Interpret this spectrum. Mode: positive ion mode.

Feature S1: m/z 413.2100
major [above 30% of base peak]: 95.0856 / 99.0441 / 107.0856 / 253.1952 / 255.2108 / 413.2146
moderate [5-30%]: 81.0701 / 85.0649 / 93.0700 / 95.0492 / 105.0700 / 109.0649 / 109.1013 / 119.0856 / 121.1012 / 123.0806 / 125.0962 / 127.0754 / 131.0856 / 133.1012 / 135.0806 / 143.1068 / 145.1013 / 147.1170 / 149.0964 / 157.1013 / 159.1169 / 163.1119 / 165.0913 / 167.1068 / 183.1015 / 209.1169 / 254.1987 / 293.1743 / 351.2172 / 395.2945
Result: Fragments with one fitting formula: 159.1169 C12H15+, 157.1013 C12H13+, 149.0964 C10H13O+, 147.1170 C11H15+, 145.1013 C11H13+, 133.1012 C10H13+, 131.0856 C10H11+, 121.1012 C9H13+, 119.0856 C9H11+, 109.1013 C8H13+, 109.0649 C7H9O+, 107.0856 C8H11+, 105.0700 C8H9+, 95.0856 C7H11+, 93.0700 C7H9+, 85.0649 C5H9O+, 81.0701 C6H9+. Formula candidates: C28H29O3+ 0.18. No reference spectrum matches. Eluted at 170 s.

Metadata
Source: Homo sapiens
Mass spectrometer: Q Exactive
Time: day 2
Method: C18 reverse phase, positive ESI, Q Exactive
Extract: ethanol-water (9:1)
Material: feces
Tags: SEED, untargeted metabolomics, fecal
